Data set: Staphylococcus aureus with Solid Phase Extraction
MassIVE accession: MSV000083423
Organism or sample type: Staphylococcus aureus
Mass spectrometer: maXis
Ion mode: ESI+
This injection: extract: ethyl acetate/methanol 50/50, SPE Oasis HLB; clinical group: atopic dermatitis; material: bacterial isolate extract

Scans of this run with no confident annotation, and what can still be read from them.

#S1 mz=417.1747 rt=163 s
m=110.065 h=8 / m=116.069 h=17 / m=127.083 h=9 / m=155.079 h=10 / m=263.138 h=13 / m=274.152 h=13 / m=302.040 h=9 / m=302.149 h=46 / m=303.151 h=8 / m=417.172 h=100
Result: Tentative composition C20H25N4O6+. This spectrum alone may not be enough to confirm it.
Peaks:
116.069 C5H10NO2+
263.138 C14H19N2O3+
274.152 C15H20N3O2+
302.040 C13H8N3O6+
302.149 C16H20N3O3+
417.172 precursor
Candidates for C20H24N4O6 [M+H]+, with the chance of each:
O=C(O)CC(NC(=O)C(Cc1c[nH]c2ccccc12)NC(=O)C1CCCN1)C(=O)O (30%)
other (70%)

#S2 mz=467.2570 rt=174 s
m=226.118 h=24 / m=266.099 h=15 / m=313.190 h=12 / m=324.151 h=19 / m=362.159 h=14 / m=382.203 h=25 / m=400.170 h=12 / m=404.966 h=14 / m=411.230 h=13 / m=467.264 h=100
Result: No formula scored well. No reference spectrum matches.

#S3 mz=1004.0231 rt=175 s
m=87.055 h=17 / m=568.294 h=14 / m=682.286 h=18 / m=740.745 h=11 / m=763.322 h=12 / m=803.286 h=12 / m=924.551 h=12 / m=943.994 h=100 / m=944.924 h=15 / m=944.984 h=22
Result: Precursor loses C2H4O2 to 943.994. Small ions: 87.055 C3H7N2O+. No formula scored well. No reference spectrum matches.

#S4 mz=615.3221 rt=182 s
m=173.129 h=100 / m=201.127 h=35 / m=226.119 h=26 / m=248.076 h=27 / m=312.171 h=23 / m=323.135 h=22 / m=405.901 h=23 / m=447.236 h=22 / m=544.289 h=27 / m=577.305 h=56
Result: No formula scored well. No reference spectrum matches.

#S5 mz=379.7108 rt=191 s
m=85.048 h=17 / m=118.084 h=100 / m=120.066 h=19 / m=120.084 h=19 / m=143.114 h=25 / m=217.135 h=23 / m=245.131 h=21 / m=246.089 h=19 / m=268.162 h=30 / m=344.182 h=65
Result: Small ions: 118.084 C5H12NO2+. No formula scored well. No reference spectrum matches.

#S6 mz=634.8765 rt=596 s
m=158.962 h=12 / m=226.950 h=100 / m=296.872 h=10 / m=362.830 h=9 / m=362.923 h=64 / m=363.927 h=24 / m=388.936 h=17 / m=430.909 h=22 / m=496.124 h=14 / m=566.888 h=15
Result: Reads as inorganic or metal-containing ion.
